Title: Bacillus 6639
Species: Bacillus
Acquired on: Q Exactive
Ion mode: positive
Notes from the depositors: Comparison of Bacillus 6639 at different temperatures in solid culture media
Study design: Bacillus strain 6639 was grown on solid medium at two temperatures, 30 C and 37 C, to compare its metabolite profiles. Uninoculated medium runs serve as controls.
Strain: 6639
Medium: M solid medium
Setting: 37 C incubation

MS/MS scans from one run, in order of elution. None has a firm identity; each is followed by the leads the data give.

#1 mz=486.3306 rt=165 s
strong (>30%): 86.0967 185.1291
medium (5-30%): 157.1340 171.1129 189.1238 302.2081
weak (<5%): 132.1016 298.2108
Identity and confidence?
Ion C23H44N5O6+, likely [M+H]+ of C23H43N5O6; structure open. (p = 0.71).
Annotated peaks: 302.2081 C14H28N3O4+; 189.1238 C8H17N2O3+; 185.1291 C9H17N2O2+; 171.1129 C8H15N2O2+; 157.1340 C8H17N2O+; 132.1016 C6H14NO2+; 86.0967 C5H12N+

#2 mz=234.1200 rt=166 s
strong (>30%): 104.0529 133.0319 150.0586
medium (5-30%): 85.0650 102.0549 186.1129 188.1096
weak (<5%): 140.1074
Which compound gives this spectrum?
Fragments with one fitting formula: 102.0549 C4H8NO2+, 85.0650 C5H9O+. Formula: undetermined. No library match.

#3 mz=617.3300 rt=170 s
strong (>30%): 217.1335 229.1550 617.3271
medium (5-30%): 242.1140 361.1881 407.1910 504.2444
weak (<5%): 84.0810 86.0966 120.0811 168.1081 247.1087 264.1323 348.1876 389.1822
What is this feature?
Fragments with one fitting formula: 120.0811 C8H10N+, 86.0966 C5H12N+, 84.0810 C5H10N+. Formula: undetermined. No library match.

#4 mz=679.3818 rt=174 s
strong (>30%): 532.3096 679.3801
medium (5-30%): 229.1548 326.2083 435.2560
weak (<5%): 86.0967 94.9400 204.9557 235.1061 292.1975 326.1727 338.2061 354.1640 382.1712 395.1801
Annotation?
Likely CC(C)C(N)C(=O)NC(C(=O)NC(C(=O)N1CCCC1C(=O)N1CCCC1C(=O)NC(Cc1ccccc1)C(=O)O)C(C)C)C(C)C or a close isomer (C34H52N6O7, [M+Na]+). Class: Polypeptides. (p = 0.73).
Annotated peaks: 679.3801 C34H52N6NaO7+ precursor; 532.3096 C25H43N5NaO6+; 354.1640 C14H25N3NaO6+; 338.2061 C15H29N3NaO4+; 292.1975 C11H26N5O4+; 235.1061 C10H16N2NaO3+; 229.1548 C11H21N2O3+; 86.0967 C5H12N+
Possible structures for C34H52N6O7 [M+Na]+ (probability): CC(C)C(N)C(=O)NC(C(=O)NC(C(=O)N1CCCC1C(=O)N1CCCC1C(=O)NC(Cc1ccccc1)C(=O)O)C(C)C)C(C)C: 73%; something else: 27%

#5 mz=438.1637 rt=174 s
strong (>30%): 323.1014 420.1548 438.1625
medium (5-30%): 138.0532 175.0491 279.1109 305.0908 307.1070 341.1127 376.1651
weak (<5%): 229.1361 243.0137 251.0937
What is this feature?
Ranked ion formulas (unconfirmed): C19H30NNaO7P+ (100% of fragment height). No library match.

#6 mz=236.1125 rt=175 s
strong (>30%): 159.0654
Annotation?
Likely triacetin, CC(=O)OCC(COC(C)=O)OC(C)=O (C9H14O6, [M+NH4]+). (p = 0.77).
Annotated peaks: 159.0654 C7H11O4+
Possible structures for C9H14O6 [M+NH4]+ (probability): triacetin, CC(=O)OCC(COC(C)=O)OC(C)=O: 77%; 1,1-diacetyloxypropan-2-yl acetate, CC(=O)OC(C)C(OC(C)=O)OC(C)=O: 4%; something else: 19%

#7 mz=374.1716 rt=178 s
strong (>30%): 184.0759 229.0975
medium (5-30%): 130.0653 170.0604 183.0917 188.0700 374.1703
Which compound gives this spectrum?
Ranked ion formulas (unconfirmed): C19H24N3O5+ (95% of fragment height). Top candidate: [M+H]+ of C19H23N3O5. Assuming C19H24N3O5+: fragment formulas: 229.0975 C13H13N2O2+, 188.0700 C11H10NO2+, 184.0759 C12H10NO+, 183.0917 C12H11N2+, 170.0604 C11H8NO+, 130.0653 C9H8N+. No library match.

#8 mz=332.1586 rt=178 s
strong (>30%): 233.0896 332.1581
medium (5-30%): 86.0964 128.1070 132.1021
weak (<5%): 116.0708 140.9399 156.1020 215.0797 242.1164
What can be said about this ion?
Best ion formula, uncertain: C15H23N3NaO4+. (p = 0.51).
Annotated peaks: 332.1581 C15H23N3NaO4+ precursor; 233.0896 C10H14N2NaO3+; 215.0797 C10H12N2NaO2+; 156.1020 C8H14NO2+; 132.1021 C6H14NO2+; 128.1070 C7H14NO+; 116.0708 C5H10NO2+; 86.0964 C5H12N+

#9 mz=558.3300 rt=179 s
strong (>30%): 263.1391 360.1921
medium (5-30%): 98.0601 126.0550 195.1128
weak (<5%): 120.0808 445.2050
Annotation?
Likely CC(C)C(N)C(=O)NC(C(=O)N1CCCC1C(=O)N1CCCC1C(=O)NC(Cc1ccccc1)C(=O)O)C(C)C or a close isomer (C29H43N5O6, [M+H]+). Class: Polypeptides. (p = 0.77).
Annotated peaks: 360.1921 C19H26N3O4+; 263.1391 C14H19N2O3+; 195.1128 C10H15N2O2+; 126.0550 C6H8NO2+; 120.0808 C8H10N+; 98.0601 C5H8NO+
Possible structures for C29H43N5O6 [M+H]+ (probability): CC(C)C(N)C(=O)NC(C(=O)N1CCCC1C(=O)N1CCCC1C(=O)NC(Cc1ccccc1)C(=O)O)C(C)C: 77%; something else: 23%

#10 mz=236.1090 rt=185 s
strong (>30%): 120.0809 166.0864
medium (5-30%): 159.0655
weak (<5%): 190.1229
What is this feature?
Fragments with one fitting formula: 120.0809 C8H10N+. Formula: undetermined. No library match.

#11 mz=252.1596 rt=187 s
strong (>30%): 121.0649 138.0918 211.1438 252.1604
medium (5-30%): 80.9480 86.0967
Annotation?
Ion C14H22NO3+, likely [M+H]+ of C14H21NO3; structure open. (p = 0.77).
Annotated peaks: 252.1604 C14H22NO3+ precursor; 138.0918 C8H12NO+; 121.0649 C8H9O+; 86.0967 C5H12N+
Possible structures for C14H21NO3 [M+H]+ (probability): 6-hydroxy-N-[2-(4-hydroxyphenyl)ethyl]hexanamide, O=C(CCCCCO)NCCc1ccc(O)cc1 (in silico): 15%; something else: 85%

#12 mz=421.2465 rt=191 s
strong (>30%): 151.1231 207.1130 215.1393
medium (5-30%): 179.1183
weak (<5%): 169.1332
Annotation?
Ion C21H33N4O5+, likely [M+H]+ of C21H32N4O5; structure open. Class: Carboxylic acids and derivatives. (p = 0.83).
Annotated peaks: 215.1393 C10H19N2O3+; 207.1130 C11H15N2O2+; 179.1183 C10H15N2O+; 169.1332 C9H17N2O+; 151.1231 C9H15N2+

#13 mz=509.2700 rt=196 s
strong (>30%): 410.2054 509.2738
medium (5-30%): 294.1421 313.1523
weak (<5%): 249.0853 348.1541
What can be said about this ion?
Ranked ion formulas (unconfirmed): C22H41N2O11+ (100% of fragment height). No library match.

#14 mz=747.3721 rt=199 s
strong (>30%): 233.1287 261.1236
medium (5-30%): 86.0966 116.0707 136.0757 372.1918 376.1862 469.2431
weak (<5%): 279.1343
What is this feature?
Ion C39H51N6O9+, likely [M+H]+ of C39H50N6O9; structure open. (p = 0.86).
Annotated peaks: 376.1862 C19H26N3O5+; 372.1918 C20H26N3O4+; 261.1236 C14H17N2O3+; 233.1287 C13H17N2O2+; 136.0757 C8H10NO+; 116.0707 C5H10NO2+; 86.0966 C5H12N+

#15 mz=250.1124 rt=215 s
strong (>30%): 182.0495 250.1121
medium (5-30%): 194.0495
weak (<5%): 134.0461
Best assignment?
[M+H]+ of C11H15N5S; best candidate, uncertain: N-(3-methylbut-2-enyl)-2-methylsulfanyl-7H-purin-6-amine, CSc1nc(NCC=C(C)C)c2[nH]cnc2n1. (p = 0.61).
Annotated peaks: 250.1121 C11H16N5S+ precursor; 194.0495 C7H8N5S+; 182.0495 C6H8N5S+; 134.0461 C5H4N5+
Possible structures for C11H15N5S [M+H]+ (probability): N-(3-methylbut-2-enyl)-2-methylsulfanyl-7H-purin-6-amine, CSc1nc(NCC=C(C)C)c2[nH]cnc2n1: 61%; something else: 39%
